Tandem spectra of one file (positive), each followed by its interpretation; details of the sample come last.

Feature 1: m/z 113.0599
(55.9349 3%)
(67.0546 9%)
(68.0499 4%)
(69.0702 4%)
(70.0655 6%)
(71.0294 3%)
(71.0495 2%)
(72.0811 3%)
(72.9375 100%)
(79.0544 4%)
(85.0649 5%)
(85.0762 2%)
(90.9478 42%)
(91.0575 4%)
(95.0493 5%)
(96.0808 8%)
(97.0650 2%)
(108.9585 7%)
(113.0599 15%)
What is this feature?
C6H9O2+; most likely C6H8O2 as [M+H]+. No structure assigned. Some main peaks are unassigned, so the spectrum may be mixed. tR 1.0 min.

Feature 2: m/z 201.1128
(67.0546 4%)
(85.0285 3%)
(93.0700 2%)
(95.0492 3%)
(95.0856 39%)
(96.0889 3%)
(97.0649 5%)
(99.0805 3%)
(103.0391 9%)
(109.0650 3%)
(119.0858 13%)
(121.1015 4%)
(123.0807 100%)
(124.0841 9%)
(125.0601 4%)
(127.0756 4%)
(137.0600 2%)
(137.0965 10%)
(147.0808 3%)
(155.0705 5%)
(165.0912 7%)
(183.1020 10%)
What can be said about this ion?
C10H17O4+; most likely C10H16O4 as [M+H]+. No structure assigned. tR 1.0 min.
Assigned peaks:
183.1020 C10H15O3+ (loss of H2O)
165.0912 C10H13O2+ (loss of 2 H2O)
155.0705 C8H11O3+ (loss of C2H6O)
127.0756 C7H11O2+ (loss of C3H6O2)
119.0858 C9H11+ (loss of CH6O4)
103.0391 C4H7O3+ (loss of C6H10O)
97.0649 C6H9O+ (loss of C4H8O3)
95.0856 C7H11+ (loss of C3H6O4)
67.0546 C5H7+ (loss of C5H10O4)

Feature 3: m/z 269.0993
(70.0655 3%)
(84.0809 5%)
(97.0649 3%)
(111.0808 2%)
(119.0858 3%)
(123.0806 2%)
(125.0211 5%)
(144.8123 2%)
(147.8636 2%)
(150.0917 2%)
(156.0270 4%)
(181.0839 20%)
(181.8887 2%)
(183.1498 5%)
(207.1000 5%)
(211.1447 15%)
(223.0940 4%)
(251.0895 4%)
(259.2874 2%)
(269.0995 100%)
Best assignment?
Precursor loses H2O to 251.0895, CH2O2 to 223.0940. By mass alone: 150.0917 C9H12NO+, 119.0858 C9H11+, 111.0808 C7H11O+, 97.0649 C6H9O+, 84.0809 C5H10N+, 70.0655 C4H8N+. tR 1.0 min.

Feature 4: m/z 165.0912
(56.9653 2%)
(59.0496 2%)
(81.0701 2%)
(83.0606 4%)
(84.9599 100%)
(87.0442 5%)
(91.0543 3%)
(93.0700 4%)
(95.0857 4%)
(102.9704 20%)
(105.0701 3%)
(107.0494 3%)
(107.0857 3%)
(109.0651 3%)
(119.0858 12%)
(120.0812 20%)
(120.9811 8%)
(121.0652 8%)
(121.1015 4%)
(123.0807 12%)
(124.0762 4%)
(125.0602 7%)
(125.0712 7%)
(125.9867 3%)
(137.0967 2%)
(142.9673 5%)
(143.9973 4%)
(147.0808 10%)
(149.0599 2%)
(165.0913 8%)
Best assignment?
Precursor loses H2O to 147.0808, CH2O2 to 119.0858. By mass alone: 125.0712 C6H9N2O+, 125.0602 C7H9O2+, 121.0652 C8H9O+, 120.0812 C8H10N+, 119.0858 C9H11+. tR 1.0 min.

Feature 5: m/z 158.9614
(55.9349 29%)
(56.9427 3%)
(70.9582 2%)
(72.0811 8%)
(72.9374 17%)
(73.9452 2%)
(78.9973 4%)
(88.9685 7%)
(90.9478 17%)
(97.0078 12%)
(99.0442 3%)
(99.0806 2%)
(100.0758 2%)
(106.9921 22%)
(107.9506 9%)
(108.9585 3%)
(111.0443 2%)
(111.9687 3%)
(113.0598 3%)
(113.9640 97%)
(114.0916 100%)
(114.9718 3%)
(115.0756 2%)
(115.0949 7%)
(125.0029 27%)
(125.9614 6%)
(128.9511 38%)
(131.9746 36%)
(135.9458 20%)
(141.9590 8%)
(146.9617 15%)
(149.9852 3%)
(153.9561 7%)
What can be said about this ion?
Likely inorganic or metal-containing ion. tR 1.0 min.

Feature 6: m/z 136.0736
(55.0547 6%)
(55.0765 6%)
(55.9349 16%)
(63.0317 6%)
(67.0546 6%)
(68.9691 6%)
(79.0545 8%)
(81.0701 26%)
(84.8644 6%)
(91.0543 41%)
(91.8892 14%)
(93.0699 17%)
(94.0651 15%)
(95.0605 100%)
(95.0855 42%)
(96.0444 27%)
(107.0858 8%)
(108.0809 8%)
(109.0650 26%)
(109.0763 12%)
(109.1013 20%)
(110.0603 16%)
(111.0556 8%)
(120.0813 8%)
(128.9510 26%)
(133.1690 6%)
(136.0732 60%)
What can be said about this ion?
By mass alone: 95.0605 C5H7N2+, 94.0651 C6H8N+, 81.0701 C6H9+, 67.0546 C5H7+, 55.0547 C4H7+. tR 1.0 min.

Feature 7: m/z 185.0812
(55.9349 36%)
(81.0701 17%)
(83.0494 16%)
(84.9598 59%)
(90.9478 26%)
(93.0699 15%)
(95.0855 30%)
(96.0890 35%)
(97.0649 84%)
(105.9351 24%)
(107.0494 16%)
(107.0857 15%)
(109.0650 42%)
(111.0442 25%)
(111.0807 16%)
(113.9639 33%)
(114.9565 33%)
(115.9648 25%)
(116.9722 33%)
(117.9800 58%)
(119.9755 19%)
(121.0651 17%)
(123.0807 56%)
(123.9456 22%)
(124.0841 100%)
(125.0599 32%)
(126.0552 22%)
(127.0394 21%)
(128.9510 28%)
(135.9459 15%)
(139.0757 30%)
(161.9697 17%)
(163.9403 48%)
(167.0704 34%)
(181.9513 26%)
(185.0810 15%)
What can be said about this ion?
C9H13O4+; most likely C9H12O4 as [M+H]+. No structure assigned. Some main peaks are unassigned, so the spectrum may be mixed. tR 1.1 min.

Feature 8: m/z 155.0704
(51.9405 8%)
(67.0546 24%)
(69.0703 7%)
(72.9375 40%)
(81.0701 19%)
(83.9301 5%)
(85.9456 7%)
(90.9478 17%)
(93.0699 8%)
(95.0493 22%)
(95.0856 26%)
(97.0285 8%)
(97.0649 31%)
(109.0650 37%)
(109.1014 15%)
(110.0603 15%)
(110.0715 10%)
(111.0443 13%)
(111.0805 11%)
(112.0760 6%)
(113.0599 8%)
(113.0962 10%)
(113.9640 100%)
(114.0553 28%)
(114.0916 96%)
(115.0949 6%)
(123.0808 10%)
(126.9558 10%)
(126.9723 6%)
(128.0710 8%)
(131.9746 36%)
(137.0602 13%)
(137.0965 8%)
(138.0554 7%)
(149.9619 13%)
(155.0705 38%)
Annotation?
Best ion formula, uncertain: C8H11O3+. Some main peaks are unassigned, so the spectrum may be mixed. tR 1.1 min.

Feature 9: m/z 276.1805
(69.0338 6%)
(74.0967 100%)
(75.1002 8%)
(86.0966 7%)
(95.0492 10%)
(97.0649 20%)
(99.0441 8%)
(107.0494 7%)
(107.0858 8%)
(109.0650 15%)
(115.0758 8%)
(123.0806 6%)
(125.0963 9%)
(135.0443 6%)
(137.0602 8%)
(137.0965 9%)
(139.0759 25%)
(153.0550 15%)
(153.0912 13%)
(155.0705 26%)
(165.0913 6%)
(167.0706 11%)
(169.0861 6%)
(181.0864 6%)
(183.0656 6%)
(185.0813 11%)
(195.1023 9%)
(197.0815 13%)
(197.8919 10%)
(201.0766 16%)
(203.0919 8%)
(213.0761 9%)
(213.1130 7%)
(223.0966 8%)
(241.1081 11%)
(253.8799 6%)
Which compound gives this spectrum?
Best ion formula, uncertain: C13H26NO5+. This scan alone may not settle the call. tR 1.1 min.
Assigned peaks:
213.1130 C11H17O4+ (loss of C2H9NO)
203.0919 C9H15O5+ (loss of C4H11N)
195.1023 C11H15O3+ (loss of C2H11NO2)
181.0864 C10H13O3+ (loss of C3H13NO2)
165.0913 C10H13O2+ (loss of C3H13NO3)
139.0759 C8H11O2+ (loss of C5H15NO3)
137.0602 C8H9O2+ (loss of C5H17NO3)
135.0443 C8H7O2+ (loss of C5H19NO3)
125.0963 C8H13O+ (loss of C5H13NO4)
115.0758 C6H11O2+ (loss of C7H15NO3)
109.0650 C7H9O+ (loss of C6H17NO4)
107.0858 C8H11+ (loss of C5H15NO5)
107.0494 C7H7O+ (loss of C6H19NO4)
99.0441 C5H7O2+ (loss of C8H19NO3)
97.0649 C6H9O+ (loss of C7H17NO4)
95.0492 C6H7O+ (loss of C7H19NO4)
86.0966 C5H12N+ (loss of C8H14O5)
74.0967 C4H12N+
69.0338 C4H5O+

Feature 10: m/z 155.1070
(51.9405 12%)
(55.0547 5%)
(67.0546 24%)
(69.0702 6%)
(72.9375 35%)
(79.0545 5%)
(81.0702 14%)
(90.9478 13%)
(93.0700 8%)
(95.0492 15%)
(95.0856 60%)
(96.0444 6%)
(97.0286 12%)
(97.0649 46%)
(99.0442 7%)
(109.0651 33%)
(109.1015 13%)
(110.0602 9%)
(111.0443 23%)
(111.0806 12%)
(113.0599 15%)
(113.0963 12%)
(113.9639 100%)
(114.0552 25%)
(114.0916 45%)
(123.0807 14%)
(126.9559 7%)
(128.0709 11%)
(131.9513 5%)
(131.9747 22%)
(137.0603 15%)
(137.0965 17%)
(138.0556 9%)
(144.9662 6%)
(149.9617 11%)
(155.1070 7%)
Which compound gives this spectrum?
C9H15O2+; most likely C9H14O2 as [M+H]+. No structure assigned. tR 1.1 min.
Assigned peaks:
155.1070 C9H15O2+ precursor
113.0963 C7H13O+ (loss of C2H2O)
113.0599 C6H9O2+ (loss of C3H6)
111.0806 C7H11O+ (loss of C2H4O)
111.0443 C6H7O2+ (loss of C3H8)
109.1015 C8H13+ (loss of CH2O2)
109.0651 C7H9O+ (loss of C2H6O)
99.0442 C5H7O2+ (loss of C4H8)
97.0649 C6H9O+ (loss of C3H6O)
97.0286 C5H5O2+ (loss of C4H10)
95.0856 C7H11+ (loss of C2H4O2)
95.0492 C6H7O+ (loss of C3H8O)
93.0700 C7H9+ (loss of C2H6O2)
81.0702 C6H9+ (loss of C3H6O2)
79.0545 C6H7+ (loss of C3H8O2)
69.0702 C5H9+ (loss of C4H6O2)
67.0546 C5H7+ (loss of C4H8O2)
55.0547 C4H7+ (loss of C5H8O2)

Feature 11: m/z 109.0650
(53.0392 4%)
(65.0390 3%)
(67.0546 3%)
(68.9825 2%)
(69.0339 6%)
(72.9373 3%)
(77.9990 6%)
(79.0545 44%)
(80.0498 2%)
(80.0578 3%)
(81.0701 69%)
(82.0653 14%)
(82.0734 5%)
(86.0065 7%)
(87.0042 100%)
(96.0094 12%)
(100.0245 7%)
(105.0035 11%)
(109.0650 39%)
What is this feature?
Ion formula C7H9O+; adduct and structure open. This ion alone may not settle the call. tR 1.1 min.

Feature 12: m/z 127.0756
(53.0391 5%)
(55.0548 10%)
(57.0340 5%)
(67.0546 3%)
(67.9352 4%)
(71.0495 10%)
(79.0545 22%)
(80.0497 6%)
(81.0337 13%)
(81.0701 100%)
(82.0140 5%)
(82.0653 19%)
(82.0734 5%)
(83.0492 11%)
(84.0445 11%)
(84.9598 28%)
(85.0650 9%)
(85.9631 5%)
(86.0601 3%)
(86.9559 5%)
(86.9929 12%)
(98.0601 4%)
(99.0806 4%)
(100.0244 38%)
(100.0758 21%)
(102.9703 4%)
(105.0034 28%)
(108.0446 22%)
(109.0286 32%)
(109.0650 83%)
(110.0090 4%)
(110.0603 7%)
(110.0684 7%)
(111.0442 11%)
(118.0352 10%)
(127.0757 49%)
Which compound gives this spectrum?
C7H11O2+; most likely C7H10O2 as [M+H]+. No structure assigned. tR 1.1 min.
Assigned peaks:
127.0757 C7H11O2+ precursor
111.0442 C6H7O2+ (loss of CH4)
109.0650 C7H9O+ (loss of H2O)
85.0650 C5H9O+ (loss of C2H2O)
83.0492 C5H7O+ (loss of C2H4O)
81.0701 C6H9+ (loss of CH2O2)
81.0337 C5H5O+ (loss of C2H6O)
79.0545 C6H7+ (loss of CH4O2)
71.0495 C4H7O+ (loss of C3H4O)
57.0340 C3H5O+ (loss of C4H6O)
55.0548 C4H7+ (loss of C3H4O2)
53.0391 C4H5+ (loss of C3H6O2)

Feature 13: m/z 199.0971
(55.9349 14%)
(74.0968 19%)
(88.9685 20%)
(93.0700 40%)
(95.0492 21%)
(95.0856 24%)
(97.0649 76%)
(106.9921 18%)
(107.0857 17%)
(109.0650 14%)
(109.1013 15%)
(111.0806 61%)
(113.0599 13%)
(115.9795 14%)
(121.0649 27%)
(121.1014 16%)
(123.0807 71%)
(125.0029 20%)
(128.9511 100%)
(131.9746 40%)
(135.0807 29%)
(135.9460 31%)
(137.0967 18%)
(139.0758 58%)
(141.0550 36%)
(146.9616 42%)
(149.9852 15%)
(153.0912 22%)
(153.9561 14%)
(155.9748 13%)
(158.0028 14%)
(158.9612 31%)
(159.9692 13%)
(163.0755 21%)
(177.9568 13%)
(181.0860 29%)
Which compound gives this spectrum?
Best ion formula, uncertain: C10H15O4+. tR 1.1 min.
Assigned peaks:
181.0860 C10H13O3+ (loss of H2O)
163.0755 C10H11O2+ (loss of 2 H2O)
153.0912 C9H13O2+ (loss of CH2O2)
141.0550 C7H9O3+ (loss of C3H6O)
139.0758 C8H11O2+ (loss of C2H4O2)
135.0807 C9H11O+ (loss of CH2O2 + H2O)
121.0649 C8H9O+ (loss of C2H6O3)
113.0599 C6H9O2+ (loss of C4H6O2)
111.0806 C7H11O+ (loss of C3H4O3)
109.1013 C8H13+ (loss of C2H2O4)
109.0650 C7H9O+ (loss of C3H6O3)
107.0857 C8H11+ (loss of C2H4O4)
97.0649 C6H9O+ (loss of C4H6O3)
95.0856 C7H11+ (loss of C3H4O4)
95.0492 C6H7O+ (loss of C4H8O3)
93.0700 C7H9+ (loss of C3H6O4)

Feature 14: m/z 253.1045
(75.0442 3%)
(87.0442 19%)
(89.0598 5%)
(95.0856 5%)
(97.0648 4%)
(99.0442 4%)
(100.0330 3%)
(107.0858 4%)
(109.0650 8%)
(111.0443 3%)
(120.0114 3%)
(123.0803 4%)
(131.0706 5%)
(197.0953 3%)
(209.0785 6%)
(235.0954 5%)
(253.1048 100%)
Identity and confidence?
By mass alone: 131.0706 C6H11O3+, 111.0443 C6H7O2+, 109.0650 C7H9O+, 107.0858 C8H11+, 99.0442 C5H7O2+, 97.0648 C6H9O+, 95.0856 C7H11+, 89.0598 C4H9O2+, 87.0442 C4H7O2+, 75.0442 C3H7O2+. tR 1.1 min.

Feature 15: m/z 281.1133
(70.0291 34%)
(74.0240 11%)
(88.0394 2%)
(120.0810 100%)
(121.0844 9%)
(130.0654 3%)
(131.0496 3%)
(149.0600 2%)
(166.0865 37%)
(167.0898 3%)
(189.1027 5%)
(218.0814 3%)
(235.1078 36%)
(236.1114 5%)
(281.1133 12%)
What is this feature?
Tentatively beta-aspartyl-phenylalanine, NC(CC(=O)NC(Cc1ccccc1)C(=O)O)C(=O)O (C13H16N2O5, [M+H]+). tR 1.2 min.
Assigned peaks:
281.1133 C13H17N2O5+ precursor
235.1078 C12H15N2O3+ (loss of CH2O2)
189.1027 C11H13N2O+ (loss of C2H4O4)
166.0865 C9H12NO2+ (loss of C4H5NO3)
120.0810 C8H10N+ (loss of C5H7NO5)
74.0240 C2H4NO2+
70.0291 C3H4NO+
Ranked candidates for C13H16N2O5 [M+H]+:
beta-aspartyl-phenylalanine, NC(CC(=O)NC(Cc1ccccc1)C(=O)O)C(=O)O (0.62)
Asp-Phe, NC(CC(=O)O)C(=O)NC(Cc1ccccc1)C(=O)O (0.05)
other (0.33)

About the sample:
Species: Mus musculus
Mass spectrometer: Q Exactive
Study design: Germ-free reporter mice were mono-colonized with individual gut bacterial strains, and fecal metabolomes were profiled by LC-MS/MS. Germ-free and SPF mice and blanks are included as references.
Run details: material: feces; treatment: mono-colonized with Bacteroides fragilis
Title: Mono-Colonized GF Reporter Mice
Keywords: Germ-free, Mouse
